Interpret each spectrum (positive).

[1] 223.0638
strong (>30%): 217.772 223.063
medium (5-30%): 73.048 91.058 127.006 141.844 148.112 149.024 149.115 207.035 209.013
Reads as siloxane background ion. A better scan would help confirm this. (p = 0.93). Retention 3.0 min.

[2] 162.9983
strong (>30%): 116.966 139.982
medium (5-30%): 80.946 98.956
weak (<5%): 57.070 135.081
Reads as inorganic or metal-containing ion. (p = 0.80). Retention 2.4 min.

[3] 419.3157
strong (>30%): 57.071 [C4H9+] 71.086 [C5H11+] 85.102 [C6H13+] 149.024 [C8H5O3+]
medium (5-30%): 72.081 77.970 154.141 230.133 303.318 397.216
C26H43O4+; most likely C26H42O4 as [M+H]+. No structure assigned. (p = 0.97). Retention 3.4 min.
Candidates for C26H42O4 [M+H]+, with the chance of each: Diisononyl phthalate, CC(C)CCCCCCOC(=O)c1ccccc1C(=O)OCCCCCCC(C)C 0.30 | Bis(3,5,5-trimethylhexyl) phthalate, CC(CCOC(=O)c1ccccc1C(=O)OCCC(C)CC(C)(C)C)CC(C)(C)C 0.05 | bis(2,4-dimethylheptyl) benzene-1,2-dicarboxylate, CCCC(C)CC(C)COC(=O)c1ccccc1C(=O)OCC(C)CC(C)CCC 0.03 | not listed 0.62

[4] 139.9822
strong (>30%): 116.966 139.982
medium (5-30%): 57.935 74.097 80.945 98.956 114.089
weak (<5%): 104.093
Reads as inorganic or metal-containing ion. (p = 0.80). Retention 3.4 min.

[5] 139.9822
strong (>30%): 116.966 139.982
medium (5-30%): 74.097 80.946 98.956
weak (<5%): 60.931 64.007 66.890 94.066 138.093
Reads as inorganic or metal-containing ion. (p = 0.80). Retention 3.0 min.

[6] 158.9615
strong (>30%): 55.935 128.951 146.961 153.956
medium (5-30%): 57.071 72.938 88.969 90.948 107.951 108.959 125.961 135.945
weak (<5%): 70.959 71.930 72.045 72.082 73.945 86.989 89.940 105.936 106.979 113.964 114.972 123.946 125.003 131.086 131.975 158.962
Reads as inorganic or metal-containing ion. (p = 0.80). Retention 2.5 min.

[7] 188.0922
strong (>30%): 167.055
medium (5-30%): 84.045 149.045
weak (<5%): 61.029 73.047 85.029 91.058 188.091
Reads as siloxane background ion. (p = 0.95). Retention 3.2 min.

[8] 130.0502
strong (>30%): 84.045 [C4H6NO+ (CH2O2 lost)]
medium (5-30%): 97.008 130.050 [C5H8NO3+ (precursor)]
weak (<5%): 56.050 66.927 71.104
C5H8NO3+; most likely C5H7NO3 as [M+H]+. No structure assigned. (p = 0.76). Retention 2.6 min.
Candidates for C5H7NO3 [M+H]+, with the chance of each: 5-hydroxy-2,3-dihydro-1H-pyrrole-2-carboxylic acid, O=C(O)C1CC=C(O)N1 0.11 | Pyroglutamic acid, O=C1CCC(C(=O)O)N1 0.05 | 4-Oxoproline, O=C1CNC(C(=O)O)C1 0.04 | not listed 0.80

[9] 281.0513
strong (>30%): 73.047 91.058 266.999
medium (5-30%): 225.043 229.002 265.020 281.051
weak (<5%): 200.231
Reads as siloxane background ion. (p = 0.95). Retention 2.8 min.

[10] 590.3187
strong (>30%): 70.066 [C4H8N+] 201.123 [C9H17N2O3+] 263.139 [C14H19N2O3+]
medium (5-30%): 72.081 [C4H10N+] 86.097 [C5H12N+] 224.115 [C9H14N5O2+] 229.118 [C10H17N2O4+]
weak (<5%): 57.033 198.818 330.827
Tentatively CC(C)CC(N)C(=O)NC(C(=O)NC(Cc1ccccc1)C(=O)N1CCCC1C(=O)NC(CC(=O)O)C(=O)O)C(C)C or a related isomer (C29H43N5O8, [M+H]+). (p = 0.51). Retention 2.8 min.

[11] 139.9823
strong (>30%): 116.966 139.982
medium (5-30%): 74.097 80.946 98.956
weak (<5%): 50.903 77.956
Reads as inorganic or metal-containing ion. (p = 0.80). Retention 2.7 min.

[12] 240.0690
strong (>30%): 120.081 [C8H10N+ (C3H4O3S lost)] 131.017 [C5H7O2S+ (C6H7NO lost)] 164.071 [C9H10NO2+ (C2H4OS lost)]
medium (5-30%): 83.013 [C4H3O2+ (C7H11NOS lost)] 94.065 [C6H8N+ (C5H6O3S lost)] 103.021 [C4H7OS+ (C7H7NO2 lost)] 110.060 [C6H8NO+ (C5H6O2S lost)] 146.060 [C9H8NO+ (C2H6O2S lost)] 166.068 [C9H12NS+ (C2H2O3 lost)] 178.086 [C10H12NO2+ (CH2OS lost)] 192.065 [C10H10NO3+ (CH4S lost)] 194.119 212.073 224.093 240.069 [C11H14NO3S+ (precursor)]
Tentative composition C11H14NO3S+. (p = 0.58). Retention 2.4 min.
Candidates for C11H13NO3S [M+H]+, with the chance of each: CSCCC1C(=O)OCc2ccc(C=O)n21 0.10 | not listed 0.90

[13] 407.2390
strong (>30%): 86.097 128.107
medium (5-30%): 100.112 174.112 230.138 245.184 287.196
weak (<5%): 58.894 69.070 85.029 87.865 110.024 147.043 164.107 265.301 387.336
Low-mass fragments fit 128.107 C7H14NO+, 100.112 C6H14N+, 86.097 C5H12N+. Possible markers: 86.097 (leucine or isoleucine immonium). Candidate ion formulas, none certain: C18H35N2O8+ (score 0.23, explains 46%). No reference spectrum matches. Retention 2.5 min.

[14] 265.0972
strong (>30%): 265.097 [C16H13N2O2+ (precursor)]
medium (5-30%): 206.084 [C14H10N2+•] 247.086 [C16H11N2O+ (H2O lost)]
weak (<5%): 185.071 [C11H9N2O+ (C5H4O lost)] 207.091 [C14H11N2+ (C2H2O2 lost)] 219.092 [C15H11N2+ (CH2O2 lost)] 220.884 220.913 224.105 235.087 [C15H11N2O+ (CH2O lost)] 248.094
Likely Perlolyrine, OCc1ccc(-c2nccc3c2[nH]c2ccccc23)o1 (C16H12N2O2, [M+H]+). (p = 0.73). Retention 2.4 min.
Candidates for C16H12N2O2 [M+H]+, with the chance of each: Perlolyrine, OCc1ccc(-c2nccc3c2[nH]c2ccccc23)o1 0.73 | not listed 0.27

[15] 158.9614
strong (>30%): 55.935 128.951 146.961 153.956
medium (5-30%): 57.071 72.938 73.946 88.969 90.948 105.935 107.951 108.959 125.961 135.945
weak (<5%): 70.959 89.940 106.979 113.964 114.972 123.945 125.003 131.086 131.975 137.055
Reads as inorganic or metal-containing ion. (p = 0.80). Retention 2.8 min.

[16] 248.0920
strong (>30%): 206.081 [C11H12NO3+ (C2H2O lost)] 248.092 [C13H14NO4+ (precursor)]
medium (5-30%): 150.092 [C9H12NO+ (C4H2O3 lost)] 160.076 [C10H10NO+ (C3H4O3 lost)] 224.105 225.042
weak (<5%): 56.953 108.082 [C7H10N+ (C6H4O4 lost)] 108.896 110.933 181.075
Tentative composition C13H14NO4+. (p = 0.51). Retention 2.5 min.

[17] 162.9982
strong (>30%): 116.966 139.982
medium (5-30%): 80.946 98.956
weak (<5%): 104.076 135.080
Reads as inorganic or metal-containing ion. (p = 0.80). Retention 3.3 min.

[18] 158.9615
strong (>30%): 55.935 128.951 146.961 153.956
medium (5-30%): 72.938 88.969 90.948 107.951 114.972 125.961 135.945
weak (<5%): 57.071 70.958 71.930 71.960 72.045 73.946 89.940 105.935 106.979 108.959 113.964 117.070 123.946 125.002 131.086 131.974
Reads as inorganic or metal-containing ion. (p = 0.80). Retention 3.3 min.

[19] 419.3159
strong (>30%): 57.071 [C4H9+] 71.086 [C5H11+] 85.102 [C6H13+] 149.023 [C8H5O3+]
medium (5-30%): 122.837 185.197 219.202 219.222 219.241 244.755 303.329
weak (<5%): 53.946 406.006
C26H43O4+; most likely C26H42O4 as [M+H]+. No structure assigned. (p = 0.96). Retention 2.7 min.
Candidates for C26H42O4 [M+H]+, with the chance of each: Diisononyl phthalate, CC(C)CCCCCCOC(=O)c1ccccc1C(=O)OCCCCCCC(C)C 0.30 | Bis(3,5,5-trimethylhexyl) phthalate, CC(CCOC(=O)c1ccccc1C(=O)OCCC(C)CC(C)(C)C)CC(C)(C)C 0.05 | bis(2,4-dimethylheptyl) benzene-1,2-dicarboxylate, CCCC(C)CC(C)COC(=O)c1ccccc1C(=O)OCC(C)CC(C)CCC 0.03 | not listed 0.62

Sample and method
Listed for the study as a whole: Botrytis cinerea, Bacillus subtilis
Instrument: Q Exactive HF
Method: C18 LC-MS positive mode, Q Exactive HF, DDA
Project: Botrytis-Bacillus - Interaction
Keywords: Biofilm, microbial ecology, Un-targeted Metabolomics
